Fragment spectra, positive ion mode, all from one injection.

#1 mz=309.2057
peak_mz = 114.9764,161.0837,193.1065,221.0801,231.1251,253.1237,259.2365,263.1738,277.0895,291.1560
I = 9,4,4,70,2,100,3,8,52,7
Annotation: Composition C18H29O4+; not identified further. This scan alone may not settle the call. Much of the strong signal is not assigned to this ion. Observed at 5.0 min.

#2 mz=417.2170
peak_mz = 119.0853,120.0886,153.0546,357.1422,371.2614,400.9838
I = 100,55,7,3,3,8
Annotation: Low-mass fragments fit 153.0546 C8H9O3+, 119.0853 C9H11+. Candidate ion formulas, none certain: C26H29N2O3+, score 0.16. Observed at 4.3 min.

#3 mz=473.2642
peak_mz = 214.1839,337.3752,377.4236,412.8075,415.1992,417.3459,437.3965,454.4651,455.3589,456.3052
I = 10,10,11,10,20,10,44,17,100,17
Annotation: Tentative composition C26H37N2O6+. This scan alone may not settle the call. Much of the strong signal is not assigned to this ion. Observed at 5.5 min.

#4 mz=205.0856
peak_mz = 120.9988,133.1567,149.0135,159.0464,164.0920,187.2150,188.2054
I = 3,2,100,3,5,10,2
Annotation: Composition C12H13O3+; not identified further. This scan alone may not settle the call. Much of the strong signal is not assigned to this ion. Observed at 4.4 min.

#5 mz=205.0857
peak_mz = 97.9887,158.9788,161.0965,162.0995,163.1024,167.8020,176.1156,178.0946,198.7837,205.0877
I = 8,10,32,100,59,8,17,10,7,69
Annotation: Tentative composition C12H13O3+. This scan alone may not settle the call. Observed at 5.1 min.

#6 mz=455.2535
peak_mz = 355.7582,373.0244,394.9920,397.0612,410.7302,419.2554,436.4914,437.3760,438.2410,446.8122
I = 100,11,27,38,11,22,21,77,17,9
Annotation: Tentative composition C26H35N2O5+. Another ion of the same compound would help confirm this. Much of the strong signal is not assigned to this ion. Observed at 5.5 min.

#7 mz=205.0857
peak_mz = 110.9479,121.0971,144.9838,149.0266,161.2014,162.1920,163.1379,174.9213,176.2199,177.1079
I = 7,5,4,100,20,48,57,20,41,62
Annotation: Tentative composition C12H13O3+. This scan alone may not settle the call. Much of the strong signal is not assigned to this ion. Observed at 5.2 min.

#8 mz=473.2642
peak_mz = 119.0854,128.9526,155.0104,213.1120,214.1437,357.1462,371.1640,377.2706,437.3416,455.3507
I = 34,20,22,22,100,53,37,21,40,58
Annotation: Tentative composition C26H37N2O6+. This scan alone may not settle the call. Observed at 5.5 min.

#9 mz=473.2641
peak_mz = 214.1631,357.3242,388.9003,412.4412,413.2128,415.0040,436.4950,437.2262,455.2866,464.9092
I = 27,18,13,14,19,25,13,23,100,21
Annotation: Tentative composition C26H37N2O6+. This scan alone may not settle the call. Much of the strong signal is not assigned to this ion. Observed at 5.4 min.

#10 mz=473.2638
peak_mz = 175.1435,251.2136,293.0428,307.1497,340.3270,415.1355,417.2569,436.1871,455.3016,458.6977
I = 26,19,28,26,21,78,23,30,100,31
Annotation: Tentative composition C26H37N2O6+. This scan alone may not settle the call. Much of the strong signal is not assigned to this ion. Observed at 4.4 min.

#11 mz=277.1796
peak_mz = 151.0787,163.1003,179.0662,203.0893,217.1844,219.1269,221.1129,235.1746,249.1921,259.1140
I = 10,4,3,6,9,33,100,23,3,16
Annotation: Composition C17H25O3+; not identified further. This scan alone may not settle the call. Much of the strong signal is not assigned to this ion. Observed at 5.3 min.

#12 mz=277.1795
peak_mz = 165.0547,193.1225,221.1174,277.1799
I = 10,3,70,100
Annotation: Ion C17H25O3+, likely [M+H]+ of C17H24O3; structure open. Estimated probability 0.82. Observed at 4.7 min.
Peak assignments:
  165.0547: C9H9O3+
  221.1174: C13H17O3+
  277.1799: precursor

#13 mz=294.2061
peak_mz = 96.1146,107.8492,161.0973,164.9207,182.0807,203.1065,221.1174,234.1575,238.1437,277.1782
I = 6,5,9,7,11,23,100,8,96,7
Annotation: Tentative composition C17H28NO3+. Estimated probability 0.78. Observed at 5.4 min.
Peak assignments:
  182.0807: C9H12NO3+
  221.1174: C13H17O3+
  238.1437: C13H20NO3+

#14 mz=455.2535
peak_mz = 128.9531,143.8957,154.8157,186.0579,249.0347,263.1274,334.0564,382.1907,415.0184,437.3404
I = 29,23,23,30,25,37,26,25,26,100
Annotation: Tentative composition C26H35N2O5+. Another ion of the same compound would help confirm this. Observed at 5.5 min.

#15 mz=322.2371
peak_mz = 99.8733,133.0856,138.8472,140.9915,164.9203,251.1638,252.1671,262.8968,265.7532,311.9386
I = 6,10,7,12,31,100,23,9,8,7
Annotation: Tentative composition C19H32NO3+. This scan alone may not settle the call. Estimated probability 0.83. Observed at 5.3 min.
Peak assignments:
  251.1638: C15H23O3+

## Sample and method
Organism or sample type: Homo sapiens
Extract: modified Folch chloroform/methanol
Method: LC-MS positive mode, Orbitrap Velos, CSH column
Material: plasma
Project: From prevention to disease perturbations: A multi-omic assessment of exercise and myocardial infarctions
